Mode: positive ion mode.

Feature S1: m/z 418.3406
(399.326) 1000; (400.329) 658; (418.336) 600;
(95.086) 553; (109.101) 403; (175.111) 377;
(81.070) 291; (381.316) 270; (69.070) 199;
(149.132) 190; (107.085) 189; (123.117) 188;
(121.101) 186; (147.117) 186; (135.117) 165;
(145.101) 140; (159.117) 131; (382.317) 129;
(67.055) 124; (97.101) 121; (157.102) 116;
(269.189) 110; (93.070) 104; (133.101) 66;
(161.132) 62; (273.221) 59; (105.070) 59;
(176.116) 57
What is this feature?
Precursor loses H2O to 400.329. By mass alone: 161.132 C12H17+, 159.117 C12H15+, 157.102 C12H13+, 149.132 C11H17+, 147.117 C11H15+, 145.101 C11H13+, 135.117 C10H15+, 133.101 C10H13+, 123.117 C9H15+, 121.101 C9H13+, 109.101 C8H13+, 107.085 C8H11+, 105.070 C8H9+, 97.101 C7H13+, 95.086 C7H11+, 93.070 C7H9+, 81.070 C6H9+, 69.070 C5H9+, 67.055 C5H7+. RT 360 s.

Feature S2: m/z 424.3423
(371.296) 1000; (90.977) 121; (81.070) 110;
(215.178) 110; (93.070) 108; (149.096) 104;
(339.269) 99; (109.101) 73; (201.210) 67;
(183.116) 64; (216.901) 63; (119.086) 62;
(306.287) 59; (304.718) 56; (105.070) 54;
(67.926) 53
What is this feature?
Likely formula C25H42O4 ([M+NH4]+, ion C25H46NO4+). Estimated probability 0.82. RT 397 s.
Peak formulas, by exact mass: 371.296 C25H39O2+ (loss of 2 H2O + NH3) | 339.269 C24H35O+ (loss of CH11NO3) | 215.178 C16H23+ | 183.116 C14H15+ | 149.096 C10H13O+ | 119.086 C9H11+ | 109.101 C8H13+ | 105.070 C8H9+ | 93.070 C7H9+ | 81.070 C6H9+
Ranked candidates for C25H42O4 [M+NH4]+: Methyl Deoxycholate, COC(=O)CCC(C)C1CCC2C3CCC4CC(O)CCC4(C)C3CC(O)C12C: 44% | CC1CCC2(C)C(C1)CC(O)C1C2CC(O)C2(C)C(C(C)CCC(=O)O)CCC12: 5% | none of these: 51%

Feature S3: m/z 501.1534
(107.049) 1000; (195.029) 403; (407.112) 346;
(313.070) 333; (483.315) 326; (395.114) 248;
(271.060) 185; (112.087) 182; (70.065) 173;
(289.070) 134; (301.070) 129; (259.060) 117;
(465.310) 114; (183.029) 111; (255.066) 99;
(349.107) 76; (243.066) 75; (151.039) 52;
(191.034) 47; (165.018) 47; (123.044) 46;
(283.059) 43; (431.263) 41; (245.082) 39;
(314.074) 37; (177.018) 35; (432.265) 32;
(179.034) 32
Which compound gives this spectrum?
By mass alone: 107.049 C7H7O+, 70.065 C4H8N+. Often a marker: 70.065 (proline immonium); isomers are possible. RT 316 s.

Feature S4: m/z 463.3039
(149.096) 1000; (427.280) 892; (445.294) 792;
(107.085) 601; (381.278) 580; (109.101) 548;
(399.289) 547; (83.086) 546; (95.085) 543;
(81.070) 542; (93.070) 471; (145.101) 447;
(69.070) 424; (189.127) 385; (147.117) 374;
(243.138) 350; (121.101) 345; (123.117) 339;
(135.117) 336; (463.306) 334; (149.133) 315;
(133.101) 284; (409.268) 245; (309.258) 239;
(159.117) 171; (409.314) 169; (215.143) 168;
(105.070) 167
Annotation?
Best ion formula, uncertain: C27H43O6+. Estimated probability 0.80. RT 319 s.
Peak formulas, by exact mass: 463.306 C27H43O6+ precursor | 445.294 C27H41O5+ (loss of H2O) | 399.289 C26H39O3+ (loss of CH2O2 + H2O) | 381.278 C26H37O2+ (loss of CH6O4) | 309.258 C23H33+ (loss of C4H10O6) | 243.138 C16H19O2+ | 215.143 C15H19O+ | 189.127 C13H17O+ | 159.117 C12H15+ | 149.133 C11H17+ | 149.096 C10H13O+ | 147.117 C11H15+ | 145.101 C11H13+ | 135.117 C10H15+ | 133.101 C10H13+ | 123.117 C9H15+ | 121.101 C9H13+ | 109.101 C8H13+ | 107.085 C8H11+ | 105.070 C8H9+ | 95.085 C7H11+ | 93.070 C7H9+ | 83.086 C6H11+ | 81.070 C6H9+ | 69.070 C5H9+

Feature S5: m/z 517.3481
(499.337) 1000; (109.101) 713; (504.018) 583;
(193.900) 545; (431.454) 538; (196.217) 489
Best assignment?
Best ion formula, uncertain: C29H50NaO6+. A better scan would help confirm this. RT 362 s.

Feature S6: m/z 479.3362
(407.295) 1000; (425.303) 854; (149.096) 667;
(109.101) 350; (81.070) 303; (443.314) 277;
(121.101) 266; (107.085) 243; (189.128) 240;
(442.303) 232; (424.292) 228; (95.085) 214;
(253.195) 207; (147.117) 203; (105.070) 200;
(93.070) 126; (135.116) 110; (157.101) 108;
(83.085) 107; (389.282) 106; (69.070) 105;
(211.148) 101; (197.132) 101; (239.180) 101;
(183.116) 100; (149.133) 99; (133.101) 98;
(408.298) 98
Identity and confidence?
Likely formula C28H46O6 ([M+H]+, ion C28H47O6+). Likely class: Steroids and steroid derivatives. Estimated probability 0.82. RT 300 s.
Peak formulas, by exact mass: 443.314 C28H43O4+ (loss of 2 H2O) | 425.303 C28H41O3+ (loss of 3 H2O) | 407.295 C28H39O2+ (loss of H8O4) | 389.282 C28H37O+ (loss of H10O5) | 253.195 C19H25+ | 239.180 C18H23+ | 211.148 C16H19+ | 197.132 C15H17+ | 189.128 C13H17O+ | 183.116 C14H15+ | 157.101 C12H13+ | 149.133 C11H17+ | 149.096 C10H13O+ | 147.117 C11H15+ | 135.116 C10H15+ | 133.101 C10H13+ | 121.101 C9H13+ | 109.101 C8H13+ | 107.085 C8H11+ | 105.070 C8H9+ | 95.085 C7H11+ | 93.070 C7H9+ | 83.085 C6H11+ | 81.070 C6H9+ | 69.070 C5H9+

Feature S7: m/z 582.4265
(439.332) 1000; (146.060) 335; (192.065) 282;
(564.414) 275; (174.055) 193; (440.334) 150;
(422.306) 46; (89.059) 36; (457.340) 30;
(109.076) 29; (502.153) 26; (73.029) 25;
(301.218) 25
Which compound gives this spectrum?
Best ion formula, uncertain: C35H56N3O4+. Estimated probability 0.51. RT 327 s.
Peak formulas, by exact mass: 564.414 C35H54N3O3+ (loss of H2O) | 439.332 C28H43N2O2+ (loss of C7H13NO2) | 422.306 C28H40NO2+ (loss of C7H16N2O2) | 192.065 C10H10NO3+ | 174.055 C10H8NO2+ | 146.060 C9H8NO+

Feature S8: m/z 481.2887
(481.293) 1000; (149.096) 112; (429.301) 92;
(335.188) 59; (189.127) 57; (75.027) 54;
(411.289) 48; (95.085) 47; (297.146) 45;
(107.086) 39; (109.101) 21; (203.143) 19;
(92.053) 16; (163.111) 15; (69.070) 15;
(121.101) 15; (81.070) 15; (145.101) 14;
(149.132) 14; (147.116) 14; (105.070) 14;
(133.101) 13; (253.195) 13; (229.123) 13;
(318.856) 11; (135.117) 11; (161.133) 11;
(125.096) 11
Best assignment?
By mass alone: 161.133 C12H17+, 149.132 C11H17+, 149.096 C10H13O+, 147.116 C11H15+, 145.101 C11H13+, 135.117 C10H15+, 133.101 C10H13+, 125.096 C8H13O+, 121.101 C9H13+, 109.101 C8H13+, 107.086 C8H11+, 105.070 C8H9+, 95.085 C7H11+, 81.070 C6H9+, 69.070 C5H9+. RT 304 s.

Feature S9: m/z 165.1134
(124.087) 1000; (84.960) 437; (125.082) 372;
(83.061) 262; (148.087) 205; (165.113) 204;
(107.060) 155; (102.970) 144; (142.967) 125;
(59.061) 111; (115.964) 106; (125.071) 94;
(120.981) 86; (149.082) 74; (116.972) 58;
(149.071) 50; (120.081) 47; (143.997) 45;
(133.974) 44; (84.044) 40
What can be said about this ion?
Best ion formula, uncertain: C8H13N4+. Estimated probability 0.86. RT 507 s.
Peak formulas, by exact mass: 165.113 C8H13N4+ precursor | 149.082 C7H9N4+ (loss of CH4) | 148.087 C8H10N3+ (loss of NH3) | 125.082 C5H9N4+ (loss of C3H4) | 124.087 C6H10N3+ (loss of C2H3N) | 107.060 C6H7N2+ (loss of C2H6N2) | 83.061 C4H7N2+ (loss of C4H6N2) | 59.061 C2H7N2+ (loss of C6H6N2)

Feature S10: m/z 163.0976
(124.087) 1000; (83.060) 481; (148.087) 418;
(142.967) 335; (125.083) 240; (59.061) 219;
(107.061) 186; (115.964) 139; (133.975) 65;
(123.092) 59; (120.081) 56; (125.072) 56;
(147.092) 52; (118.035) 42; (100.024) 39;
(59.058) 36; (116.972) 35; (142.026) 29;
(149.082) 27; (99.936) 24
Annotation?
Best ion formula, uncertain: C8H11N4+. A better scan would help confirm this. Estimated probability 0.71. RT 454 s.
Peak formulas, by exact mass: 125.083 C5H9N4+ (loss of C3H2) | 124.087 C6H10N3+ (loss of C2HN) | 123.092 C7H11N2+ (loss of CN2) | 107.061 C6H7N2+ (loss of C2H4N2) | 83.060 C4H7N2+ (loss of C4H4N2) | 59.061 C2H7N2+ (loss of C6H4N2)

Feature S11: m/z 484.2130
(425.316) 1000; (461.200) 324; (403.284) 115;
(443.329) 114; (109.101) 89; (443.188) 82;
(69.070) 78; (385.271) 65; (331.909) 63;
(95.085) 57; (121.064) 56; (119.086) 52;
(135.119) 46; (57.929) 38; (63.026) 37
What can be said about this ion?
By mass alone: 119.086 C9H11+, 109.101 C8H13+, 95.085 C7H11+, 69.070 C5H9+. RT 330 s.

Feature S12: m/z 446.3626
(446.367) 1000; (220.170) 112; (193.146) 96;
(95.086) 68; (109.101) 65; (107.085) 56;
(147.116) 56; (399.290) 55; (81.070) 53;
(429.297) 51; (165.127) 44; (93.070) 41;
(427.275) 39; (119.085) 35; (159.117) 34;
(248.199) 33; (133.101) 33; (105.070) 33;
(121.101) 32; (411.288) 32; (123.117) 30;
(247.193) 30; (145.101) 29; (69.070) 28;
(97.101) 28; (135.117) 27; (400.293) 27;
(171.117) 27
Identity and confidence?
Candidate ion formulas, none certain: C28H48NO3+ (score 0.62, explains 77%). Top candidate: [M+H]+ of C28H47NO3. Assuming C28H48NO3+: peaks explained: 220.170 C14H22NO+, 171.117 C13H15+, 165.127 C11H17O+, 159.117 C12H15+, 147.116 C11H15+, 145.101 C11H13+, 135.117 C10H15+, 133.101 C10H13+, 123.117 C9H15+, 121.101 C9H13+, 119.085 C9H11+, 109.101 C8H13+, 107.085 C8H11+, 105.070 C8H9+, 97.101 C7H13+, 95.086 C7H11+, 93.070 C7H9+, 81.070 C6H9+, 69.070 C5H9+. RT 296 s.

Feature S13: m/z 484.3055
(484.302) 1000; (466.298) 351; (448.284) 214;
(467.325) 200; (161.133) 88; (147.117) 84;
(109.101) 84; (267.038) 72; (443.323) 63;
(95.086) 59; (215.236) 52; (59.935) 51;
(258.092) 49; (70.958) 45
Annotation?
Precursor loses 2 H2O to 448.284. By mass alone: 161.133 C12H17+, 147.117 C11H15+, 109.101 C8H13+, 95.086 C7H11+. RT 333 s.

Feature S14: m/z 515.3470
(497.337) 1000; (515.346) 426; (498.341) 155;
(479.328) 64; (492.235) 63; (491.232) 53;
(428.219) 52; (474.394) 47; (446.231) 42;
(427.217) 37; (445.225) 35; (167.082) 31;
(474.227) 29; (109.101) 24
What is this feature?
Best ion formula, uncertain: C30H47N2O5+. Estimated probability 0.89. RT 294 s.
Peak formulas, by exact mass: 515.346 C30H47N2O5+ precursor | 497.337 C30H45N2O4+ (loss of H2O) | 479.328 C30H43N2O3+ (loss of 2 H2O)

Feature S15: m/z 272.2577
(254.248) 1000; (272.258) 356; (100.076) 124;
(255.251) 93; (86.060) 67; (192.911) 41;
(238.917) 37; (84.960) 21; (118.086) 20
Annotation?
Likely formula C16H33NO2 ([M+H]+, ion C16H34NO2+). Estimated probability 0.80. RT 305 s.
Peak formulas, by exact mass: 272.258 C16H34NO2+ precursor | 254.248 C16H32NO+ (loss of H2O) | 100.076 C5H10NO+ (loss of C11H24O) | 86.060 C4H8NO+ (loss of C12H26O)
Ranked candidates for C16H33NO2 [M+H]+: CCCCCCCCCCCCN1CCOC(O)C1 (in silico): 11% | none of these: 89%

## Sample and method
Organism: Rattus norvegicus
Mass spectrometer: maXis
Run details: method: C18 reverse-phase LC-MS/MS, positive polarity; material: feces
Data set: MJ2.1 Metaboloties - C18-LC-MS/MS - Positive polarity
Keywords: MJ2.1 metabolites
